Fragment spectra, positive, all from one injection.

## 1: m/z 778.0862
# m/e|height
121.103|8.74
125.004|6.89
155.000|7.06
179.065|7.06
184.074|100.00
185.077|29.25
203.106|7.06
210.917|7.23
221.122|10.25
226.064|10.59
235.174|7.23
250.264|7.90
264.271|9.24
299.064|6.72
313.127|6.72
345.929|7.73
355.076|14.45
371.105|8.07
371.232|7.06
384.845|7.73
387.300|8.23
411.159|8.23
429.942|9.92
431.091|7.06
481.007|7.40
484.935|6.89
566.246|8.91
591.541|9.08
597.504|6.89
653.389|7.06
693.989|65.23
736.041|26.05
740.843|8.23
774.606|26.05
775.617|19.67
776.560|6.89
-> Losses from the precursor: C3H6 to 736.041. tR 12.6 min.

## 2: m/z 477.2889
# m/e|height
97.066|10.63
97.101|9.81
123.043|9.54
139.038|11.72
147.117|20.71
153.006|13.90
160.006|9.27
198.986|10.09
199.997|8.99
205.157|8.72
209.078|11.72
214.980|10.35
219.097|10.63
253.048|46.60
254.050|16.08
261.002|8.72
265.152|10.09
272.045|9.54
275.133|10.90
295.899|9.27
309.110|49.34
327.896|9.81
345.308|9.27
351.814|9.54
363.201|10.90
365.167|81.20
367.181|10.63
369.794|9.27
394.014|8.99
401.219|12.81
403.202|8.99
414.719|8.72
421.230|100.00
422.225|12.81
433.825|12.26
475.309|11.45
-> Losses from the precursor: C4H8 to 421.230. tR 12.7 min.

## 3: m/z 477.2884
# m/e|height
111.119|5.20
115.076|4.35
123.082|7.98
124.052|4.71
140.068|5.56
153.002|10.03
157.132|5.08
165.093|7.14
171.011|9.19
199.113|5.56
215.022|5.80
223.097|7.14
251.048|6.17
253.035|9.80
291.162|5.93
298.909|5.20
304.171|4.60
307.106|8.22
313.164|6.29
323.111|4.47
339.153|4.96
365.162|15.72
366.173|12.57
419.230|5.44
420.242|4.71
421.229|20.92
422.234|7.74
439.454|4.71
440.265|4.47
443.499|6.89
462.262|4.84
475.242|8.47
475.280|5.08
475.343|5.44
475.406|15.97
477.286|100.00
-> Losses from the precursor: C4H8 to 421.229. tR 12.7 min.

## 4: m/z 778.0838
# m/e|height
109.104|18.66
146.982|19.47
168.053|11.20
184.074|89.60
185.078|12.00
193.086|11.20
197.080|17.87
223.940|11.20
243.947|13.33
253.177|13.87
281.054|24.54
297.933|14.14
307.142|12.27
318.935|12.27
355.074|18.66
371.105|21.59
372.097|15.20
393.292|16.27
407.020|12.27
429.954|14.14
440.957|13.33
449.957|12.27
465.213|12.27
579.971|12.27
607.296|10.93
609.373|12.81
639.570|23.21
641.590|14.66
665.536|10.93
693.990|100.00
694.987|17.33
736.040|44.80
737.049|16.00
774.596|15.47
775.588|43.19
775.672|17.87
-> Losses from the precursor: C3H6 to 736.040. tR 12.7 min.

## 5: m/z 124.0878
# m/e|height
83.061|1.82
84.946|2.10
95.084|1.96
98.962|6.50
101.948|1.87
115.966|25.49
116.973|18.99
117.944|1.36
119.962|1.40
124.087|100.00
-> Best ion formula, uncertain: C6H10N3+. tR 12.8 min.

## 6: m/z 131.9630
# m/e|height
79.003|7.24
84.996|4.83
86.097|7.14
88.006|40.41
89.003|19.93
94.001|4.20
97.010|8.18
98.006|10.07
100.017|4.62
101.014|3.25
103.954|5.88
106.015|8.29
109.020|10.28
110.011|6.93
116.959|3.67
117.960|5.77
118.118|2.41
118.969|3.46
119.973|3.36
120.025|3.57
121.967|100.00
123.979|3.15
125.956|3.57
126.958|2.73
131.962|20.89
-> Reads as inorganic or metal-containing ion. A better scan would help confirm this. Estimated probability 0.77. tR 12.8 min.

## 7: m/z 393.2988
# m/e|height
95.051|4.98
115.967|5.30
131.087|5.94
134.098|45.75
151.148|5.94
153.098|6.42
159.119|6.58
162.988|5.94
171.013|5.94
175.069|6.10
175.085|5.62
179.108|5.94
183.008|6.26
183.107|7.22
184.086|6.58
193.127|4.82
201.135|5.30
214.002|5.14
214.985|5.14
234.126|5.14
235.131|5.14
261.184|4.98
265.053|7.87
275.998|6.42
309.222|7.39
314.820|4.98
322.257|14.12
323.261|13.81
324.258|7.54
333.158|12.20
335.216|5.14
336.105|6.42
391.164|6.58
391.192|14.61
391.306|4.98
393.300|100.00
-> No annotation. tR 12.8 min.

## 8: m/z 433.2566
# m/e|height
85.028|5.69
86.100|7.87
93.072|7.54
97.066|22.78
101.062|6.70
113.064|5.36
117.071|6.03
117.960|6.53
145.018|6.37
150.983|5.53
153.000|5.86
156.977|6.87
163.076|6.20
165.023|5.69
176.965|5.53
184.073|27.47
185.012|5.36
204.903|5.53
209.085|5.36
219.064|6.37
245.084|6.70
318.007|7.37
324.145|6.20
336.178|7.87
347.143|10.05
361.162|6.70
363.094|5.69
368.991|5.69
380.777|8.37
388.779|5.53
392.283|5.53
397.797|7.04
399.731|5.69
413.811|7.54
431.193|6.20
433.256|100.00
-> Not annotated. tR 12.9 min.

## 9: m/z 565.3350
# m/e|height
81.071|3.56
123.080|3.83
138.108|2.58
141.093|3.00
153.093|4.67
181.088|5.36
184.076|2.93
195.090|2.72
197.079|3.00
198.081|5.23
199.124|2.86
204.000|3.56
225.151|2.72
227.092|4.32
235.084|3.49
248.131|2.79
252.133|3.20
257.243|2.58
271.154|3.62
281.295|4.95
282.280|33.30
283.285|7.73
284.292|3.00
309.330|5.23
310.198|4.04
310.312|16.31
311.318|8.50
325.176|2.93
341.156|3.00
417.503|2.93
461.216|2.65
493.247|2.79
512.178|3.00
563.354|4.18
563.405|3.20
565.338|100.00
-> Not annotated. tR 12.9 min.

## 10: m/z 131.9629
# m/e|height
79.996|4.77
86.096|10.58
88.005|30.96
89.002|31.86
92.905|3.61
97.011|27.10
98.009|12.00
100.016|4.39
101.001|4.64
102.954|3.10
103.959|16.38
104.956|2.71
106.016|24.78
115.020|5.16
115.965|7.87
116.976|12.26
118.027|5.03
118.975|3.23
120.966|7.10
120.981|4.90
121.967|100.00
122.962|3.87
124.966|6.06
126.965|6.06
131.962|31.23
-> Reads as inorganic or metal-containing ion. A better scan would help confirm this. Estimated probability 0.74. tR 12.9 min.

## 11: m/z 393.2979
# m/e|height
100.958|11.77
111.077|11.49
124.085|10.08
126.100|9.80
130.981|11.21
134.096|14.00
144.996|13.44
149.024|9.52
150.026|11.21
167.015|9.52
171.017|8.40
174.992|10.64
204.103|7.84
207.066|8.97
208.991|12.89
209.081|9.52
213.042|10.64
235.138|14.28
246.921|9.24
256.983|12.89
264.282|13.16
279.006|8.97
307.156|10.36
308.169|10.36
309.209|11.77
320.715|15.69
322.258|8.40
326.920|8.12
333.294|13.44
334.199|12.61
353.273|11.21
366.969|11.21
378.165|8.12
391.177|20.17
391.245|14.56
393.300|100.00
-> Best ion formula, uncertain: C22H42NaO4+. The call may need more than this one scan. Much of the strong signal is not assigned to this ion. tR 12.9 min.

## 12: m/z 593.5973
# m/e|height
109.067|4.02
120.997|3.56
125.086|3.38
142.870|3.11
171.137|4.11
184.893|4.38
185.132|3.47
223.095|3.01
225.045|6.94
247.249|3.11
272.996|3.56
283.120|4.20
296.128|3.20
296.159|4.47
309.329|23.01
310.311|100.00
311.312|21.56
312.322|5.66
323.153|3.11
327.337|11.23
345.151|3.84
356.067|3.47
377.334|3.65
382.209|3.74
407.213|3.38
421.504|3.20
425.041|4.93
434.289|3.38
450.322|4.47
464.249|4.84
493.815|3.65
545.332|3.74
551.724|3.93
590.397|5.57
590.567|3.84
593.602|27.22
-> Tentatively CCCCCCCCCCCCCCCCCC(=O)NCCNC(=O)CCCCCCCCCCCCCCCCC or a related isomer (C38H76N2O2, [M+H]+). Class: Fatty Acyls. Estimated probability 0.68. tR 12.9 min.
Peak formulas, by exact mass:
309.329: C20H41N2+
310.311: C20H40NO+
327.337: C20H43N2O+
593.602: C38H77N2O2+ (precursor)
Candidates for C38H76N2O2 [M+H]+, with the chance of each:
CCCCCCCCCCCCCCCCCC(=O)NCCNC(=O)CCCCCCCCCCCCCCCCC (0.68)
not listed (0.32)

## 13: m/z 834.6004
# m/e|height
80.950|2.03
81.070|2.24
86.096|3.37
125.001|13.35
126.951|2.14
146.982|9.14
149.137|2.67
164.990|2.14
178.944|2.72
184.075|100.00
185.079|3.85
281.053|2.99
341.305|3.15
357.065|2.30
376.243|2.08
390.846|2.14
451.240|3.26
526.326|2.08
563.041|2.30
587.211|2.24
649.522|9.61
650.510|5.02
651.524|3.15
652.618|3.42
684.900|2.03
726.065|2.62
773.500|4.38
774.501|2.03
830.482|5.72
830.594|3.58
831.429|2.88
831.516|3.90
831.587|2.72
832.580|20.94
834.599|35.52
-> Likely the lipid PC 40:6 (C48H84NO8P, [M+H]+). Estimated probability 0.89. tR 12.9 min.
Peak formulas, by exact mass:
125.001: C2H6O4P+
184.075: C5H15NO4P+
834.599: C48H85NO8P+ (precursor)

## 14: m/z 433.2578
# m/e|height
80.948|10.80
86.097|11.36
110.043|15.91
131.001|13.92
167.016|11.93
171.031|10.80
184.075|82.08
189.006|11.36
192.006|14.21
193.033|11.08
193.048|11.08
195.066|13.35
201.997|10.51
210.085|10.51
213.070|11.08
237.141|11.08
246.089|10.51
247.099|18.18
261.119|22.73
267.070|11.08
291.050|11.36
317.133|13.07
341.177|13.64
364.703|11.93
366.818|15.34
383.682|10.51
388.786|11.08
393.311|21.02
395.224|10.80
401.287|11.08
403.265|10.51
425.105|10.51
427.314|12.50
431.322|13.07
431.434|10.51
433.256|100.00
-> Not annotated. tR 13.0 min.

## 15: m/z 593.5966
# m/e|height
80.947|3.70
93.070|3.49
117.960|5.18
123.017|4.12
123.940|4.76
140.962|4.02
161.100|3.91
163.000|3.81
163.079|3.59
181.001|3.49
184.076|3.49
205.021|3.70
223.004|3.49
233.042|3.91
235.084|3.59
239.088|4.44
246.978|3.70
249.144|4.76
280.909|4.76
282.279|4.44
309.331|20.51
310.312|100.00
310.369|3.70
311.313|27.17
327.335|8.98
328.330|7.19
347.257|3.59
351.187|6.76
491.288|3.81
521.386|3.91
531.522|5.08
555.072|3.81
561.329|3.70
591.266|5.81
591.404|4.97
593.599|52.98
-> C38H77N2O2+; most likely C38H76N2O2 as [M+H]+. No structure assigned. Class: Fatty Acyls. Estimated probability 0.75. tR 13.0 min.
Peak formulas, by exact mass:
282.279: C18H36NO+
310.312: C20H40NO+
593.599: C38H77N2O2+ (precursor)
Candidates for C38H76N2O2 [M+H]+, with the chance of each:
CCCCCCCCCCCCCCCCCC(=O)NCCNC(=O)CCCCCCCCCCCCCCCCC (0.48)
CC(C)CCCCCCCCCCCCCCC(=O)NCCNC(=O)CCCCCCCCCCCCCCC(C)C (0.10)
not listed (0.42)

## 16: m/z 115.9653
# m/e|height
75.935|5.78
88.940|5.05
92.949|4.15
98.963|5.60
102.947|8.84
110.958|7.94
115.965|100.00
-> Reads as inorganic or metal-containing ion. Estimated probability 0.80. tR 13.0 min.

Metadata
MS platform: maXis 4G
Run type: blank
Study: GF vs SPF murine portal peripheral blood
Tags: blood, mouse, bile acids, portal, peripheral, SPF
